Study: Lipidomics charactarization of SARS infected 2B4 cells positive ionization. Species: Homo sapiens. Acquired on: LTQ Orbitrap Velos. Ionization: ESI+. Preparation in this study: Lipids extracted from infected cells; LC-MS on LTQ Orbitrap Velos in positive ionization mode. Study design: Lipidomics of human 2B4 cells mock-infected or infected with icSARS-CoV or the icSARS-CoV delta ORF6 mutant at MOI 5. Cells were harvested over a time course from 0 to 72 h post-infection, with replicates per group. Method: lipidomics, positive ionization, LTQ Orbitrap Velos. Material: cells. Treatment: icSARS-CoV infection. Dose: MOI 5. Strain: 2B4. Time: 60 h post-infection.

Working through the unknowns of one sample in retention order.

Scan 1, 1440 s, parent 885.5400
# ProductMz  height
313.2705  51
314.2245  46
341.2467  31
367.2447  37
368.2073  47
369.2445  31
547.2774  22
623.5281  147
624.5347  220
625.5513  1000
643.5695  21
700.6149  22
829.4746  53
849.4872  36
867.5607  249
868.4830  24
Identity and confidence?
A weak lead: PI 38:6, C47H79O13P, [M+H]+. The selected precursor is its M+2 isotope peak.

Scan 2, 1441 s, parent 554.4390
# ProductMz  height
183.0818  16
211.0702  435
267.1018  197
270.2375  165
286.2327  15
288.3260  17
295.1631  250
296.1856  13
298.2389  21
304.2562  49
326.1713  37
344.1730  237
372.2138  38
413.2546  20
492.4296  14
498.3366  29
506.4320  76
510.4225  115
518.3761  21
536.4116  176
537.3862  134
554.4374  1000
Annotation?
Best ion formula, uncertain: C32H60NO6+. A better scan would help confirm this.

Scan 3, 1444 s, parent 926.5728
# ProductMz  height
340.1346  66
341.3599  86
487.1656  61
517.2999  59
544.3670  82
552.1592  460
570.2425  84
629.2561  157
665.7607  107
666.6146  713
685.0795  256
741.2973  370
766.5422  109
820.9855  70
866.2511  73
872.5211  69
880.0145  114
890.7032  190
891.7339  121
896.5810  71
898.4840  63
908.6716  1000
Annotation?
Best ion formula, uncertain: C49H85NO13P+. A better scan would help confirm this. Some main peaks are unassigned, so the spectrum may be mixed.

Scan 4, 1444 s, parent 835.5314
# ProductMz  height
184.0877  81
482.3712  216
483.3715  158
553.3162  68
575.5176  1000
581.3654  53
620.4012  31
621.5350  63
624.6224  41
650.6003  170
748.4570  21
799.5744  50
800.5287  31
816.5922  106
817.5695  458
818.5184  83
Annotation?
Best ion formula, uncertain: C43H80O13P+. A better scan would help confirm this.
Peak formulas, by exact mass: m/z 581.3654 C32H53O9+; m/z 621.5350 C39H74O3P+

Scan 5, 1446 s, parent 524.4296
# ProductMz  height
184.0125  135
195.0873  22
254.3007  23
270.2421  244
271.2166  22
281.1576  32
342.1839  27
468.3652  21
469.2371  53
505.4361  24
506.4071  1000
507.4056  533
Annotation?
Best ion formula, uncertain: C31H58NO5+. A better scan would help confirm this.

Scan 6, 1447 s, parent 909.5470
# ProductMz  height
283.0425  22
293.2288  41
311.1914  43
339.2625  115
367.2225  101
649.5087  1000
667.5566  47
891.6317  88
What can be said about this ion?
Likely formula C49H81O13P ([M+H]+, ion C49H82O13P+).
Peak formulas, by exact mass: m/z 367.2225 C17H36O6P+

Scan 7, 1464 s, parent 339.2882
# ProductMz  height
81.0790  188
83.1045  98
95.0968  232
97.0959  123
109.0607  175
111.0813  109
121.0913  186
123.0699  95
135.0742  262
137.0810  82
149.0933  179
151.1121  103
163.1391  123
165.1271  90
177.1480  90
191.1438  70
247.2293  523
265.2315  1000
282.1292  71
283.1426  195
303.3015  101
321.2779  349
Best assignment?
Best ion formula, uncertain: C21H39O3+. Some main peaks are unassigned, so the spectrum may be mixed.

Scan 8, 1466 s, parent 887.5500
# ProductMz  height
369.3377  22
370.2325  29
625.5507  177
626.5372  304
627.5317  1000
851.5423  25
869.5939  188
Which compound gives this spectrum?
A weak lead: PI 38:5, C47H81O13P, [M+H]+. The selected precursor is its M+2 isotope peak.

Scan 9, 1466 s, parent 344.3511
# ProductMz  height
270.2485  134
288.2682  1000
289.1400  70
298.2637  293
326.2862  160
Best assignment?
Best ion formula, uncertain: C21H46NO2+. Some main peaks are unassigned, so the spectrum may be mixed.

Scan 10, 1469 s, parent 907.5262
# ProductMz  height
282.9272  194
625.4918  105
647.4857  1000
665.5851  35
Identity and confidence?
Likely formula C47H81O13P ([M+Na]+, ion C47H81NaO13P+). A better scan would help confirm this.

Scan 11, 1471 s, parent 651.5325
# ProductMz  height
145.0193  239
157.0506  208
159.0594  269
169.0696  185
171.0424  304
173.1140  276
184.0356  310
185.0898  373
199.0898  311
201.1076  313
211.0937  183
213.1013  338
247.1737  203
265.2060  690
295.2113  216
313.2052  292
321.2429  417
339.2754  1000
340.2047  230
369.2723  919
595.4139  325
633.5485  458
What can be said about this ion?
The ion is C43H71O4+. A better scan would help confirm this. Some main peaks are unassigned, so the spectrum may be mixed.

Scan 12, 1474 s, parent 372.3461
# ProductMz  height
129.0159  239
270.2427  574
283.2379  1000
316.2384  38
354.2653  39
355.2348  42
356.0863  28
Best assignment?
Best ion formula, uncertain: C22H46NO3+. A better scan would help confirm this. Some main peaks are unassigned, so the spectrum may be mixed.

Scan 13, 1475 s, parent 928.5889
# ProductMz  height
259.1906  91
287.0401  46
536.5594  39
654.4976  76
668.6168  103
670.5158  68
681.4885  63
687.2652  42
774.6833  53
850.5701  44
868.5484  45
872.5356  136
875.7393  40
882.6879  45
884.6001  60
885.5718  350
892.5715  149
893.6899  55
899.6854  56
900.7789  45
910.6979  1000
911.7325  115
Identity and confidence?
Best ion formula, uncertain: C49H87NO13P+. A better scan would help confirm this. Some main peaks are unassigned, so the spectrum may be mixed.

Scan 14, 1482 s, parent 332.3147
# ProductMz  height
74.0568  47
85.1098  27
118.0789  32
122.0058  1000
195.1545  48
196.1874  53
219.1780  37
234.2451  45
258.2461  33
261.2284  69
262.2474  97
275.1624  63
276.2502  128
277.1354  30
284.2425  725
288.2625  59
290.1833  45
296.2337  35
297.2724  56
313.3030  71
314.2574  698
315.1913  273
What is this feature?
Best ion formula, uncertain: C19H42NO3+. Some main peaks are unassigned, so the spectrum may be mixed.

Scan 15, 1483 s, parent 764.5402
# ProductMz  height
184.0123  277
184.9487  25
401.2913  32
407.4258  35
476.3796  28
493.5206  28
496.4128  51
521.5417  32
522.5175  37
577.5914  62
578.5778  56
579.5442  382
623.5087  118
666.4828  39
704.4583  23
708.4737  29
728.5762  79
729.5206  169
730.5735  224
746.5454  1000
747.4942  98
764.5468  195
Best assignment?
Best ion formula, uncertain: C40H79NO10P+. Some main peaks are unassigned, so the spectrum may be mixed.

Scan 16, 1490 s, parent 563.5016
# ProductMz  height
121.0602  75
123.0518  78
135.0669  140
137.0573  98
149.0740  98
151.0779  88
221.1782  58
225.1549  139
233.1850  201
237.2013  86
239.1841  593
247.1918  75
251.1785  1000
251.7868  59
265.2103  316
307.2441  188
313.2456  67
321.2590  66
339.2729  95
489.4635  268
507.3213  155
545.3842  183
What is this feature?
Best ion formula, uncertain: C36H67O4+. A better scan would help confirm this.

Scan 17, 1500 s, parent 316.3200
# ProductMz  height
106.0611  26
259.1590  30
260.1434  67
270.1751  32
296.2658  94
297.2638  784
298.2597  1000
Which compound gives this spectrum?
Best ion formula, uncertain: C19H42NO2+. Some main peaks are unassigned, so the spectrum may be mixed.

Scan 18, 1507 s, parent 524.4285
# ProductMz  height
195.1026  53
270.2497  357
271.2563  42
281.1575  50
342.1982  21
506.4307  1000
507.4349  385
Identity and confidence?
The ion is C31H58NO5+. A better scan would help confirm this.

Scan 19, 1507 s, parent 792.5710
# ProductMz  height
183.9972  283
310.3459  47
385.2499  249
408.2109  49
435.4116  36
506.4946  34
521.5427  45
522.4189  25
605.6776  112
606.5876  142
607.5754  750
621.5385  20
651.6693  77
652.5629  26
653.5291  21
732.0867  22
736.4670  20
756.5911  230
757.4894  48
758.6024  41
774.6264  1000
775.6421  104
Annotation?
Best ion formula, uncertain: C42H83NO10P+. A better scan would help confirm this. Some main peaks are unassigned, so the spectrum may be mixed.

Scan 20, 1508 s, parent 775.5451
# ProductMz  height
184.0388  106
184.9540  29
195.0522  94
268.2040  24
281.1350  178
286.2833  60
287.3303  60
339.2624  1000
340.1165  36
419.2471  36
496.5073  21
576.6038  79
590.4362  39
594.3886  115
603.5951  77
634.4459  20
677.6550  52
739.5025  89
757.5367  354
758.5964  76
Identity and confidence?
Best ion formula, uncertain: C42H80O10P+. A better scan would help confirm this. Some main peaks are unassigned, so the spectrum may be mixed.

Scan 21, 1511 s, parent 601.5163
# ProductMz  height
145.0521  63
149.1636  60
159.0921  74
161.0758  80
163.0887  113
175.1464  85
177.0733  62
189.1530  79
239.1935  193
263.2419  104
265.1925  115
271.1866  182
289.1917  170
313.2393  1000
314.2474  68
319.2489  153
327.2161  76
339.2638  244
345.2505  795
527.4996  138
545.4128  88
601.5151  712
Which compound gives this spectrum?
The ion is C39H69O4+. A better scan would help confirm this.

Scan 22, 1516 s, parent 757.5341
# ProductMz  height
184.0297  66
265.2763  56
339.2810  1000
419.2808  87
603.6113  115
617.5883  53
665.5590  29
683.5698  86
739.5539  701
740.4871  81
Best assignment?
Best ion formula, uncertain: C42H78O9P+. This ion alone may not settle the call.
Peak formulas, by exact mass: m/z 617.5883 C41H77O3+
